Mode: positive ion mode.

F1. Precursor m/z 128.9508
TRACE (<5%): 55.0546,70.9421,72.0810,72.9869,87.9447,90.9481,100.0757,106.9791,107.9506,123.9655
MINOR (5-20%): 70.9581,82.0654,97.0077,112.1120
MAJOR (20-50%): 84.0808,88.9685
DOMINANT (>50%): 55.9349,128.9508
Likely inorganic or metal-containing ion. Retention time: 0.6 min.

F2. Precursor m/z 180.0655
MINOR (5-20%): 77.9881,108.0441 [C6H6NO+ (loss of C3H4O2)]
DOMINANT (>50%): 180.0651 [precursor]
C9H10NO3+; most likely C9H9NO3 as [M+H]+. No structure assigned. This scan alone may not settle the call. Retention time: 0.6 min.
Possible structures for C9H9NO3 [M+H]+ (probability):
Adrenochrome, CN1CC(O)C2=CC(=O)C(=O)C=C21: 26%
4-hydroxy-6-methoxy-2,3-dihydroisoindol-1-one, COc1cc(O)c2c(c1)C(=O)NC2: 8%
Erbstatin, O=CNC=Cc1cc(O)ccc1O: 6%
6-(1,3-dioxolan-2-yl)pyridine-3-carbaldehyde, O=Cc1ccc(C2OCCO2)nc1: 3%
none of these: 57%

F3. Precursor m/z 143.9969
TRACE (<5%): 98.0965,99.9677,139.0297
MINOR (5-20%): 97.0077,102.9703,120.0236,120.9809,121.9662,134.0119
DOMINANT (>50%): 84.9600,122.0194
Likely inorganic or metal-containing ion. This scan alone may not settle the call. Retention time: 0.7 min.

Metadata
Source: Mus musculus
Mass spectrometer: Q Exactive
Preparation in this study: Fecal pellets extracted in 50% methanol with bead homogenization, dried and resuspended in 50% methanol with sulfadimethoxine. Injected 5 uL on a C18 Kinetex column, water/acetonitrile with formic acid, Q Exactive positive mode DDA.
Study design: Male C57BL/6N mice were immunized with heat-killed Mycobacterium vaccae or vehicle, then kept under normal light:dark cycles or chronic disruption of rhythms, with some exposed to social defeat. Fecal metabolomes were profiled by LC-MS/MS on days -1, 48 and 62 to test effects of immunization and rhythm disruption.
Sample: strain: C57BL/6N; material: feces; setting: normal light:dark cycle; treatment: vehicle (borate-buffered saline); time: day 48; social defeat: SD; latitude and longitude as deposited: 40.10 N, 107.25 W; method: C18 reverse phase, positive mode, Q Exactive
Study: ONR Primary - Stool
Accession: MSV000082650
